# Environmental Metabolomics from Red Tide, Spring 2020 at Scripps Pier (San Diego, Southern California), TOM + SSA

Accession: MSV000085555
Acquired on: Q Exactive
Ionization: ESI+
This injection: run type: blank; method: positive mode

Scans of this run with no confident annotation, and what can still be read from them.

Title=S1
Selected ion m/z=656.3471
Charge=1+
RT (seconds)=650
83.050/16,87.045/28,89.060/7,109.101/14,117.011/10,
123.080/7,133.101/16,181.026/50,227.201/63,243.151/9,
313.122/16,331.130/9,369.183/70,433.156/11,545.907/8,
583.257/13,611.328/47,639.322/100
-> Precursor loses NH3 to 639.322, CH3NO to 611.328. Low-mass fragments fit 133.101 C10H13+, 123.080 C8H11O+, 109.101 C8H13+, 89.060 C4H9O2+, 87.045 C4H7O2+, 83.050 C5H7O+. No formula scored well. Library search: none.

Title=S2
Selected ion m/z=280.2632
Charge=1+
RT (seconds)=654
81.071/100 "C6H9+",83.086/56 "C6H11+",93.070/30 "C7H9+",95.086/96 "C7H11+",97.102/41 "C7H13+",
107.086/23 "C8H11+",109.102/59 "C8H13+",119.086/23 "C9H11+",121.102/27 "C9H13+",123.117/38 "C9H15+",
133.101/31 "C10H13+",147.117/27 "C11H15+",149.023/76,150.027/71,161.133/31,
245.226/80 "C18H29+ (loss of H2O + NH3)",263.237/100 "C18H31O+ (loss of NH3)",280.263/89 "precursor"
-> Likely the lipid FA 18:2 amide (C18H33NO, [M+H]+). Confidence 0.78.

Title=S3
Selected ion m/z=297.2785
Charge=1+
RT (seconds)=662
81.070/32 "C6H9+",83.086/23 "C6H11+",85.065/10 "C5H9O+",95.086/50 "C7H11+",97.102/23 "C7H13+",
107.086/6 "C8H11+",109.101/43 "C8H13+",111.117/9 "C8H15+",121.102/10 "C9H13+",123.117/22 "C9H15+",
135.117/9 "C10H15+",137.133/11 "C10H17+",149.133/11 "C11H17+",151.148/9 "C11H19+",163.148/8 "C12H19+",
165.164/7 "C12H21+",261.257/9,297.279/100 "precursor"
-> C19H37O2+; most likely C19H36O2 as [M+H]+. No structure assigned. Confidence 0.78.

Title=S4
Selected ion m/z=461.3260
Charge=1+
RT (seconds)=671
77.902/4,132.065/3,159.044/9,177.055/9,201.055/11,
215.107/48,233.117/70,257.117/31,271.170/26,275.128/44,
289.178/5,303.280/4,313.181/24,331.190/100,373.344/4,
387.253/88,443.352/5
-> C28H45O5+; most likely C28H44O5 as [M+H]+. No structure assigned.

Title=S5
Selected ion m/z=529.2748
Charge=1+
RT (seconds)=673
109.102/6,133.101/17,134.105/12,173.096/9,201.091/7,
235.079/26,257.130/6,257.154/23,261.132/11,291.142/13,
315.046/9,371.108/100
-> Low-mass fragments fit 133.101 C10H13+, 109.102 C8H13+. No formula scored well. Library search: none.

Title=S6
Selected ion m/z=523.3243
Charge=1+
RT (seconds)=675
81.070/1,95.086/2 "C7H11+",109.102/2,159.065/3 "C7H11O4+",181.047/3 "C7H10NaO4+",
365.267/12 "C20H38NaO4+",381.300/8 "C21H42NaO4+",403.282/8 "C23H40NaO4+",463.303/46 "C25H44NaO6+ (loss of C2H4O2)",523.324/100 "precursor"
-> C27H48NaO8+; most likely C27H48O8 as [M+Na]+. No structure assigned. Confidence 1.00.
Ranked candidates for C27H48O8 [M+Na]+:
  2,3-diacetyloxypropyl 12-acetyloxyoctadecanoate, CCCCCCC(CCCCCCCCCCC(=O)OCC(COC(C)=O)OC(C)=O)OC(C)=O 30%
  1,3-diacetyloxypropan-2-yl 12-acetyloxyoctadecanoate, CCCCCCC(CCCCCCCCCCC(=O)OC(COC(C)=O)COC(C)=O)OC(C)=O 13%
  CCCCCCCC(CCCCCCCCCC(=O)OCC(COC(C)=O)OC(C)=O)OC(C)=O 10%
  2,3-diacetyloxypropyl 10-acetyloxyoctadecanoate, CCCCCCCCC(CCCCCCCCC(=O)OCC(COC(C)=O)OC(C)=O)OC(C)=O 5%
  2,3-diacetyloxypropyl 3-acetyloxyoctadecanoate, CCCCCCCCCCCCCCCC(CC(=O)OCC(COC(C)=O)OC(C)=O)OC(C)=O 4%
  other 38%

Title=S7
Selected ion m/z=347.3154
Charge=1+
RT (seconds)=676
85.102/18 "C6H13+",89.060/100,107.071/4 "C4H11O3+",133.086/18,151.097/31 "C6H15O4+"
-> Likely 2-[2-(2-tetradecoxyethoxy)ethoxy]ethanol, CCCCCCCCCCCCCCOCCOCCOCCO or a close isomer (C20H42O4, [M+H]+). Class: Organooxygen compounds. Confidence 0.72.
Ranked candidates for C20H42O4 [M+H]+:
  2-[2-(2-tetradecoxyethoxy)ethoxy]ethanol, CCCCCCCCCCCCCCOCCOCCOCCO 72%
  other 28%

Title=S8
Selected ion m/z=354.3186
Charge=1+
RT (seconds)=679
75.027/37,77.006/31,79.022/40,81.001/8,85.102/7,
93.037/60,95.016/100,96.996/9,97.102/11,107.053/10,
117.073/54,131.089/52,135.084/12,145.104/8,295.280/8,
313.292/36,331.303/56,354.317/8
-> Low-mass fragments fit 97.102 C7H13+, 85.102 C6H13+. No formula scored well. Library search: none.

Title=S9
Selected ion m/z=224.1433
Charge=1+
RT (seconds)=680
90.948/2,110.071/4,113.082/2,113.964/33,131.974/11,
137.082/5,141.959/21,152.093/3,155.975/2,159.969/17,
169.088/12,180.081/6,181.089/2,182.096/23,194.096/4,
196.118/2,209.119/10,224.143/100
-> Tentative composition C16H18N+. The call may need more than this one scan.

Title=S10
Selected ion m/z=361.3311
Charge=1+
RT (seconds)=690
83.086/5 "C6H11+",85.102/36 "C6H13+",89.060/100,95.086/5 "C7H11+",97.102/6 "C7H13+",
107.070/4 "C4H11O3+",109.102/4,133.086/16,151.097/34 "C6H15O4+",175.057/4,
189.074/4,343.311/6
-> Likely 2-[2-(2-pentadecoxyethoxy)ethoxy]ethanol, CCCCCCCCCCCCCCCOCCOCCOCCO or a close isomer (C21H44O4, [M+H]+). Class: Organooxygen compounds. Confidence 0.73.
Ranked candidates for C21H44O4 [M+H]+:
  2-[2-(2-pentadecoxyethoxy)ethoxy]ethanol, CCCCCCCCCCCCCCCOCCOCCOCCO 73%
  other 27%

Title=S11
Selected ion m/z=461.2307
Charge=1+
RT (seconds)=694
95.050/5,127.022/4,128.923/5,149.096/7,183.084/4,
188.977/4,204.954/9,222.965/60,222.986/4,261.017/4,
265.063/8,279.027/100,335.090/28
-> Low-mass fragments fit 149.096 C10H13O+, 95.050 C6H7O+. No formula scored well. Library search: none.

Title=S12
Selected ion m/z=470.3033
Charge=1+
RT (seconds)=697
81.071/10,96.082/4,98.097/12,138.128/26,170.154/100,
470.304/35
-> Low-mass fragments fit 170.154 C10H20NO+, 138.128 C9H16N+, 98.097 C6H12N+, 81.071 C6H9+. No formula scored well. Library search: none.

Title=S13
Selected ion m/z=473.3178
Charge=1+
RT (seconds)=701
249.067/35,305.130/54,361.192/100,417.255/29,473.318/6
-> C29H46O3P+; most likely C29H45O3P as [M+H]+. No structure assigned.

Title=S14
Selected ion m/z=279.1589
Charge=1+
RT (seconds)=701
149.023/100 "C8H5O3+",167.034/3,219.057/10
-> Likely Dibutyl phthalate, CCCCOC(=O)c1ccccc1C(=O)OCCCC or a close isomer (C16H22O4, [M+H]+). Class: Benzene and substituted derivatives. Confidence 0.81.
Ranked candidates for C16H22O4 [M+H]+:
  Dibutyl phthalate, CCCCOC(=O)c1ccccc1C(=O)OCCCC 81%
  Diisobutyl phthalate, CC(C)COC(=O)c1ccccc1C(=O)OCC(C)C 6%
  other 13%

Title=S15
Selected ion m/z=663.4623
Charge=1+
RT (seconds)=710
189.055/30 "C11H9O3+",199.112/54 "C14H15O+",233.154/100 "C15H21O2+",243.102/29 "C15H15O3+",245.117/78 "C15H17O3+",
261.149/41 "C16H21O3+",271.096/23 "C16H15O4+",301.180/97,319.133/24 "C21H19O3+",327.159/53,
357.242/30,375.196/48 "C25H27O3+",393.207/25 "C25H29O4+",421.202/27 "C26H29O5+",431.258/35,
449.269/24 "C29H37O4+",457.295/61 "C28H41O5+",561.395/31 "C37H53O4+"
-> Tentative composition C42H63O6+. Confidence 0.65.

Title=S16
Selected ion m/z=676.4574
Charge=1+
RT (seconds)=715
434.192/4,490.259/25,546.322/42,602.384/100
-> Tentative formulas, best first: C42H62NO6+, score 0.45. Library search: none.

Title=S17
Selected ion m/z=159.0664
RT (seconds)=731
77.014/28 "C4HN2+ (loss of C4H6N2)",80.038/2,81.045/1,87.056/2,90.977/2,
91.030/10 "C5H3N2+ (loss of C3H4N2)",100.076/4,105.045/5 "C6H5N2+ (loss of C2H2N2)",107.061/2,109.040/15,
118.040/36 "C6H4N3+ (loss of C2H3N)",119.048/4,132.056/22 "C7H6N3+ (loss of HCN)",133.051/5 "C6H5N4+ (loss of C2H2)",135.983/1,
136.051/37,150.066/5,159.067/100 "precursor"
-> The ion is C8H7N4+. Confidence 0.94.

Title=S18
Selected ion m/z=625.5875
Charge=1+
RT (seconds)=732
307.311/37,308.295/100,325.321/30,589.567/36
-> The ion is C38H77N2O4+.

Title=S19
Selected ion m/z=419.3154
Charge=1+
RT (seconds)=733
85.102/17 "C6H13+",128.923/3,149.023/100 "C8H5O3+",204.955/4,222.965/21,
279.027/26
-> C26H43O4+; most likely C26H42O4 as [M+H]+. No structure assigned. Class: Benzene and substituted derivatives. Confidence 0.90.
Ranked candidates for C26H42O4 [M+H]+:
  Diisononyl phthalate, CC(C)CCCCCCOC(=O)c1ccccc1C(=O)OCCCCCCC(C)C 22%
  Octyl decyl phthalate, CCCCCCCCCCOC(=O)c1ccccc1C(=O)OCCCCCCCC 11%
  Dinonyl phthalate, CCCCCCCCCOC(=O)c1ccccc1C(=O)OCCCCCCCCC 7%
  2-octadecoxycarbonylbenzoic acid, CCCCCCCCCCCCCCCCCCOC(=O)c1ccccc1C(=O)O 6%
  CCCCCCCCCCCCOC(=O)c1ccccc1C(=O)OC(C)C(C)(C)C 4%
  other 50%

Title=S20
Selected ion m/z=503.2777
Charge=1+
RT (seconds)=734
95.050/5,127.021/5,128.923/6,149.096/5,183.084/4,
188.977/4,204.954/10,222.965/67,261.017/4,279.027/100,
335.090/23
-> Tentative formulas, best first: C25H44O8P+, score 0.15. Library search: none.

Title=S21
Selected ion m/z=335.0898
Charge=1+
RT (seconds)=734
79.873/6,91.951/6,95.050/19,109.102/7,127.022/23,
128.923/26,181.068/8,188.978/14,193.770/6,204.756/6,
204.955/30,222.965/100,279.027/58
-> Precursor loses C4H8 to 279.027. Low-mass fragments fit 109.102 C8H13+, 95.050 C6H7O+. No formula scored well. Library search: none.

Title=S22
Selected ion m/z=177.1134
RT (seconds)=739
81.045/6 "C4H5N2+ (loss of C5H8N2)",82.053/7,83.056/6,83.061/8 "C4H7N2+ (loss of C5H6N2)",94.053/7 "C5H6N2+•",
95.061/35 "C5H7N2+ (loss of C4H6N2)",96.069/10,97.077/16 "C5H9N2+ (loss of C4H4N2)",109.077/13 "C6H9N2+ (loss of C3H4N2)",122.072/42 "C6H8N3+ (loss of C3H5N)",
134.071/18 "C7H8N3+ (loss of C2H5N)",135.067/12 "C6H7N4+ (loss of C3H6)",135.076/25,136.086/65,137.094/7 "C7H11N3+•",
150.103/10 "C8H12N3+ (loss of HCN)",160.087/6 "C9H10N3+ (loss of NH3)",177.113/100 "precursor"
-> The ion is C9H13N4+. Confidence 1.00.

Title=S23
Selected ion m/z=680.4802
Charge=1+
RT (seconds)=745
327.077/15,383.140/37,439.203/63,495.266/100 "C30H40O4P+",551.329/47 "C34H48O4P+",
607.392/48 "C38H56O4P+ (loss of C4H11N)",663.454/30 "C42H64O4P+ (loss of NH3)"
-> [M+NH4]+ of C42H63O4P, probably Tris(2,4-di-tert-butylphenyl)phosphate, CC(C)(C)c1ccc(OP(=O)(Oc2ccc(C(C)(C)C)cc2C(C)(C)C)Oc2ccc(C(C)(C)C)cc2C(C)(C)C)c(C(C)(C)C)c1. Class: Organic phosphoric acids and derivatives. Confidence 0.84.
Ranked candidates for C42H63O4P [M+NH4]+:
  Tris(2,4-di-tert-butylphenyl)phosphate, CC(C)(C)c1ccc(OP(=O)(Oc2ccc(C(C)(C)C)cc2C(C)(C)C)Oc2ccc(C(C)(C)C)cc2C(C)(C)C)c(C(C)(C)C)c1 84%
  other 16%

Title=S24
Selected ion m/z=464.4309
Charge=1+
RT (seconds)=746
83.086/4 "C6H11+",85.102/25 "C6H13+",89.060/100,90.977/4,97.102/6 "C7H13+",
107.071/6 "C4H11O3+",111.117/3,117.091/3,133.086/42,151.097/8 "C6H15O4+",
177.112/13,195.123/38 "C8H19O5+",447.405/36 "C26H55O5+ (loss of NH3)"
-> [M+NH4]+ of C26H54O5; a weak lead is 2-[2-[2-(2-octadecoxyethoxy)ethoxy]ethoxy]ethanol, CCCCCCCCCCCCCCCCCCOCCOCCOCCOCCO or something close to it. Class: Organooxygen compounds. Confidence 0.69.
Ranked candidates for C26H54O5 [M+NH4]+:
  2-[2-[2-(2-octadecoxyethoxy)ethoxy]ethoxy]ethanol, CCCCCCCCCCCCCCCCCCOCCOCCOCCOCCO 69%
  other 31%

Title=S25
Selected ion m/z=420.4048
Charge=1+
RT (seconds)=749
85.102/18 "C6H13+",89.060/100,97.102/3,107.071/7 "C4H11O3+",133.086/24,
149.024/4,151.097/69 "C6H15O4+",403.378/13
-> [M+NH4]+ of C24H50O4; a weak lead is 2-[2-(2-octadecoxyethoxy)ethoxy]ethanol, CCCCCCCCCCCCCCCCCCOCCOCCOCCO or something close to it. Class: Organooxygen compounds. Confidence 0.65.
Ranked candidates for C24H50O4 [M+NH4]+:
  2-[2-(2-octadecoxyethoxy)ethoxy]ethanol, CCCCCCCCCCCCCCCCCCOCCOCCOCCO 65%
  CC(C)CCCCCCCCCCCCCCCOCCOCCOCCO (in silico) 3%
  other 32%
